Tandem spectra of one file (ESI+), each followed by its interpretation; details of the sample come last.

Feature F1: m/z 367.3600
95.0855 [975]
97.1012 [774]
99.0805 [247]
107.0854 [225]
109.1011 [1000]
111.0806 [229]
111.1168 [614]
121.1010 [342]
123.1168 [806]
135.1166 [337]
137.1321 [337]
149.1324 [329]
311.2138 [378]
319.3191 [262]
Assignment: By mass alone: 149.1324 C11H17+, 137.1321 C10H17+, 135.1166 C10H15+, 123.1168 C9H15+, 121.1010 C9H13+, 111.1168 C8H15+, 109.1011 C8H13+, 107.0854 C8H11+, 97.1012 C7H13+, 95.0855 C7H11+. Observed at 40.2 min.

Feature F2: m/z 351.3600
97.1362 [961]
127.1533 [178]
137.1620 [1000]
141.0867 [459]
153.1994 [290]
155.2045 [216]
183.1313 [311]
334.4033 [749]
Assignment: Tentative composition C24H47O+. A better scan would help confirm this. Some main peaks are unassigned, so the spectrum may be mixed. Observed at 40.0 min.

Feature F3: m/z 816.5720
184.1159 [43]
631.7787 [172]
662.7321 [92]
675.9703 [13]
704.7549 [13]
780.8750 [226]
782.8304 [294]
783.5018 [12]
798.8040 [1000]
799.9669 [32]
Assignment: Tentative composition C44H83NO10P+. A better scan would help confirm this. Some main peaks are unassigned, so the spectrum may be mixed. Observed at 40.7 min.

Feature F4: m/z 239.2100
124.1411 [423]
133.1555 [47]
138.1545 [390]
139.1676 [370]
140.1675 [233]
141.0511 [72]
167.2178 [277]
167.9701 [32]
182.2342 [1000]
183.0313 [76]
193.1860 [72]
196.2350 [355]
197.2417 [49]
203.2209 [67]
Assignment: Tentative composition C14H27N2O+. A better scan would help confirm this. Some main peaks are unassigned, so the spectrum may be mixed. Observed at 39.8 min.

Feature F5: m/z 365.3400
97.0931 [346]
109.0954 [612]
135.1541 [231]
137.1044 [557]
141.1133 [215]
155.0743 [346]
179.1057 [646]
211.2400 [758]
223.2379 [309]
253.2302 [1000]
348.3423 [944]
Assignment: The ion is C24H45O2+. A better scan would help confirm this. Some main peaks are unassigned, so the spectrum may be mixed. Observed at 40.2 min.

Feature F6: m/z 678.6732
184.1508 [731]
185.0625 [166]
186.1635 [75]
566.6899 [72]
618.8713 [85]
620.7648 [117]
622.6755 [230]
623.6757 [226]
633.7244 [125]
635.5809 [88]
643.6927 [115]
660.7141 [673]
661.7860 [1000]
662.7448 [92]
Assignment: Tentative composition C44H88NO3+. A better scan would help confirm this. Some main peaks are unassigned, so the spectrum may be mixed. Observed at 40.7 min.

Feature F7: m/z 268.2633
95.0856 [142] C7H11+
97.1012 [264] C7H13+
100.0757 [95] C5H10NO+
109.1012 [116] C8H13+
111.1168 [138] C8H15+
114.0913 [186] C6H12NO+
121.1011 [116] C9H13+
128.1069 [131] C7H14NO+
135.1167 [169] C10H15+
149.1324 [137]
163.1480 [112]
233.2261 [396] C17H29+ (loss of H2O + NH3)
251.2366 [306] C17H31O+ (loss of NH3)
268.2630 [1000] C17H34NO+ precursor
Assignment: Probably FA 17:1 amide, C17H33NO, as [M+H]+. Estimated probability 0.81. Observed at 39.6 min.

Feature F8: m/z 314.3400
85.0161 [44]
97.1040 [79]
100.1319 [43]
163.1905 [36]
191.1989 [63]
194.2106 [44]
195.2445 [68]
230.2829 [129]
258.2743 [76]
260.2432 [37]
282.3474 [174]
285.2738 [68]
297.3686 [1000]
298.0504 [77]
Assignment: Tentative composition C20H44NO+. A better scan would help confirm this. Some main peaks are unassigned, so the spectrum may be mixed. Observed at 40.0 min.

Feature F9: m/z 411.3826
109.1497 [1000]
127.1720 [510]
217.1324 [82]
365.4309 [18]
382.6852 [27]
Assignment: Tentative composition C26H51O3+. A better scan would help confirm this. Some main peaks are unassigned, so the spectrum may be mixed. Observed at 39.5 min.

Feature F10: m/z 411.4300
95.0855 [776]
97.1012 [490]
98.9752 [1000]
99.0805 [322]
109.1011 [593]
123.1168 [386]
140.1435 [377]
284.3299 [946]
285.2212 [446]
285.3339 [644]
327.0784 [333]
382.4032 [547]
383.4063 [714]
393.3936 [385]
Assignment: By mass alone: 140.1435 C9H18N+, 123.1168 C9H15+, 109.1011 C8H13+, 97.1012 C7H13+, 95.0855 C7H11+. Observed at 40.6 min.

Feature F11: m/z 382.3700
95.0857 [18] C7H11+
97.1013 [17] C7H13+
109.1012 [13] C8H13+
111.1169 [14] C8H15+
114.0915 [12] C6H12NO+
126.0914 [22] C7H12NO+
270.3150 [15] C18H40N+
322.3469 [58] C22H44N+ (loss of C2H4O2)
340.3580 [14] C22H46NO+ (loss of C2H2O)
352.3573 [16] C23H46NO+ (loss of CH2O)
354.3726 [23] C23H48NO+ (loss of CO)
363.3658 [14]
364.3571 [215] C24H46NO+ (loss of H2O)
382.3693 [1000] C24H48NO2+ precursor
Assignment: Tentative composition C24H48NO2+. Estimated probability 0.76. Observed at 40.3 min.

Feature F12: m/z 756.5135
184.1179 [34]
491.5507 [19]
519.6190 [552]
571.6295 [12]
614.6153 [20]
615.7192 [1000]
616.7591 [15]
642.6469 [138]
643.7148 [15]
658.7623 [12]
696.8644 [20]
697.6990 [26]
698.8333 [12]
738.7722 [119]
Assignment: The ion is C41H75NO9P+. A better scan would help confirm this. Some main peaks are unassigned, so the spectrum may be mixed. Observed at 40.3 min.

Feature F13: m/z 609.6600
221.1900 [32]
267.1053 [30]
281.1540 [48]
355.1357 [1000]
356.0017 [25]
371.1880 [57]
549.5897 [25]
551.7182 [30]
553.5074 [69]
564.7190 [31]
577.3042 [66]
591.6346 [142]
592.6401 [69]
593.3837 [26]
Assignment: Likely siloxane background ion. A better scan would help confirm this. Estimated probability 0.93. Observed at 40.6 min.

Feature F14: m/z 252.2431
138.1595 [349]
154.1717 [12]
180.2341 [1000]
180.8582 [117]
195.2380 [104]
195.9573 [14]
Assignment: The ion is C15H30N3+. A better scan would help confirm this. Some main peaks are unassigned, so the spectrum may be mixed. Observed at 40.1 min.

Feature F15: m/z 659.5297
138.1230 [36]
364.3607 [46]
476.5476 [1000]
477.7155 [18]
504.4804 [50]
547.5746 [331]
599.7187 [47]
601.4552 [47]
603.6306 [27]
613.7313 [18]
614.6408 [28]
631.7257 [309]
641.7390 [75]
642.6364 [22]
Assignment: Likely inorganic or metal-containing ion. A better scan would help confirm this. Estimated probability 0.76. Observed at 40.2 min.

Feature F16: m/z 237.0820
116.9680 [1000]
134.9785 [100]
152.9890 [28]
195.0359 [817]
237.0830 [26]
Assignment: Likely calcium adduct ion: CaC8H21O3S+. Estimated probability 0.93. Observed at 40.3 min.

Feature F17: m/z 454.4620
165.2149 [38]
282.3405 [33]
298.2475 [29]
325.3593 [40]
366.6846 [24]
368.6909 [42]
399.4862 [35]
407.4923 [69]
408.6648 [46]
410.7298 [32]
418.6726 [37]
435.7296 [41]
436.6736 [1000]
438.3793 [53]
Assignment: Tentative composition C29H60NO2+. A better scan would help confirm this. Some main peaks are unassigned, so the spectrum may be mixed. Observed at 39.5 min.

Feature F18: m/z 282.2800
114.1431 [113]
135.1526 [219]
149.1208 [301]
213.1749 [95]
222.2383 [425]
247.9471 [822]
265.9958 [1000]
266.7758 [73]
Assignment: The ion is C18H36NO+. A better scan would help confirm this. Some main peaks are unassigned, so the spectrum may be mixed. Observed at 39.5 min.

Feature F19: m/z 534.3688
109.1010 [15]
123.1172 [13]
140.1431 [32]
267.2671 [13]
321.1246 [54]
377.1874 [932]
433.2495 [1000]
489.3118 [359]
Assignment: Mass differences fit C2H7N to 489.3118. Ranked ion formulas (unconfirmed): C31H53NO4P+ (100% of fragment height). Observed at 39.6 min.

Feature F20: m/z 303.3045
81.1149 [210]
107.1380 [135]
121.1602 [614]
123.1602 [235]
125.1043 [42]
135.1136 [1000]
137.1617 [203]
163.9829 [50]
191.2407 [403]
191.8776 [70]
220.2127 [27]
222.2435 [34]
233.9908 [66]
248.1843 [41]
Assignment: The ion is C22H39+. A better scan would help confirm this. Some main peaks are unassigned, so the spectrum may be mixed. Observed at 39.4 min.

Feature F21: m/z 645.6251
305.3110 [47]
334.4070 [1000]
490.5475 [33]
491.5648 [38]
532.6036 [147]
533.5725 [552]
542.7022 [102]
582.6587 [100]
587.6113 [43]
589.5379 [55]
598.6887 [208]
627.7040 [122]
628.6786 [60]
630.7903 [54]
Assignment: Tentative composition C40H82N2NaO2+. This ion alone may not settle the call. Observed at 40.5 min.

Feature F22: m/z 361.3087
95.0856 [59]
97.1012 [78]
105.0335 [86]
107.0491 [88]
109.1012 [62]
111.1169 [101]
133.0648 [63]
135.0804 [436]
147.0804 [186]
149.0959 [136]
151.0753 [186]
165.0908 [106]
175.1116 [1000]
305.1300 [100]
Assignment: Ranked ion formulas (unconfirmed): C24H41O2+ (92% of fragment height). If C24H41O2+: fragment formulas: 175.1116 C12H15O+, 165.0908 C10H13O2+, 151.0753 C9H11O2+, 149.0959 C10H13O+, 147.0804 C10H11O+, 135.0804 C9H11O+, 133.0648 C9H9O+, 111.1169 C8H15+, 109.1012 C8H13+, 107.0491 C7H7O+, 105.0335 C7H5O+, 97.1012 C7H13+, 95.0856 C7H11+. Observed at 40.4 min.

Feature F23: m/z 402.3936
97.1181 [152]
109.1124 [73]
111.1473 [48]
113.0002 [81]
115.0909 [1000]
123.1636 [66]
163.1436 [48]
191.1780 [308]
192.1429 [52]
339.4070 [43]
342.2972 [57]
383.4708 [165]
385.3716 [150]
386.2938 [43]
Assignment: Tentative composition C24H52NO3+. A better scan would help confirm this. Observed at 39.8 min.

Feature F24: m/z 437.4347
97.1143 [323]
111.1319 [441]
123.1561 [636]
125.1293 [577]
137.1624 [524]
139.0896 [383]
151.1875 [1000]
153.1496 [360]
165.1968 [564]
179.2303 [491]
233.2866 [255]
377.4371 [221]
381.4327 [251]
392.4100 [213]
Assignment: The ion is C29H57O2+. A better scan would help confirm this. Some main peaks are unassigned, so the spectrum may be mixed. Observed at 40.1 min.

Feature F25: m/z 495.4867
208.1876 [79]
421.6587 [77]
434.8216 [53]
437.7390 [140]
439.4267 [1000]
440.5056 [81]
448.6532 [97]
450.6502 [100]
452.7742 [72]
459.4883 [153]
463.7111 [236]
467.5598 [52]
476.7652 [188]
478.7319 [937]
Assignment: The ion is C31H63N2O2+. A better scan would help confirm this. Observed at 39.7 min.

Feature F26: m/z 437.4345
95.0855 [589] C7H11+
97.1012 [701] C7H13+
109.1011 [1000] C8H13+
110.1043 [395]
111.1168 [856] C8H15+
112.1198 [296]
123.1166 [654] C9H15+
125.1323 [340] C9H17+
137.1322 [342] C10H17+
138.1356 [250]
151.1477 [506] C11H19+
152.1512 [312]
155.1177 [858]
156.1211 [242]
Assignment: Tentative composition C29H57O2+. Estimated probability 0.77. Observed at 39.5 min.

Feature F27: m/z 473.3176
305.1295 [23]
361.1924 [292] C21H30O3P+
417.2550 [838] C25H38O3P+ (loss of C4H8)
473.3175 [1000] C29H46O3P+ precursor
Assignment: Ion C29H46O3P+, likely [M+H]+ of C29H45O3P; structure open. Likely class: Benzene and substituted derivatives. Estimated probability 0.70. Observed at 39.4 min.
Possible structures for C29H45O3P [M+H]+ (probability): CC(C)(C)c1ccc(OP(C)(=O)Oc2ccc(C(C)(C)C)cc2C(C)(C)C)c(C(C)(C)C)c1 30% | bis(2,4-ditert-butylphenyl) methyl phosphite, COP(Oc1ccc(C(C)(C)C)cc1C(C)(C)C)Oc1ccc(C(C)(C)C)cc1C(C)(C)C 11% | Cc1cc(C(C)(C)C)c(OP(O)Oc2ccc(C(C)(C)C)cc2C(C)(C)C)c(C(C)(C)C)c1 4% | Cc1cc(C(C)(C)C)cc(C(C)(C)C)c1OP(O)Oc1ccc(C(C)(C)C)cc1C(C)(C)C 3% | none of these 52%

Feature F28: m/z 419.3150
95.0855 [134] C7H11+
97.1011 [79] C7H13+
107.0852 [73] C8H11+
109.1011 [197] C8H13+
110.0600 [105]
121.1012 [75] C9H13+
123.1168 [222] C9H15+
135.0803 [88] C9H11O+
138.0908 [130]
149.0231 [1000] C8H5O3+
149.0589 [71] C9H9O2+
236.2007 [128]
292.2275 [112]
401.3890 [128]
Assignment: Ion C26H43O4+, likely [M+H]+ of C26H42O4; structure open. Likely class: Benzene and substituted derivatives. Estimated probability 0.73. Observed at 40.0 min.

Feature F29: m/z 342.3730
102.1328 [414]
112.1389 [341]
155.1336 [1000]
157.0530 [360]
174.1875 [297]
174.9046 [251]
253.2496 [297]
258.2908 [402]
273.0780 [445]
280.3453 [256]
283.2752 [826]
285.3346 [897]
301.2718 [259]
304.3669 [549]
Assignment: Tentative composition C22H48NO+. A better scan would help confirm this. Some main peaks are unassigned, so the spectrum may be mixed. Observed at 40.0 min.

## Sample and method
Source: Homo sapiens
Acquired on: LTQ Orbitrap Velos
Sample metadata: material: primary human airway epithelial cells; time: 12 h; method: lipidomics LC-MS/MS positive mode, HSS T3 column, LTQ Orbitrap Velos; treatment: mock infection
Title: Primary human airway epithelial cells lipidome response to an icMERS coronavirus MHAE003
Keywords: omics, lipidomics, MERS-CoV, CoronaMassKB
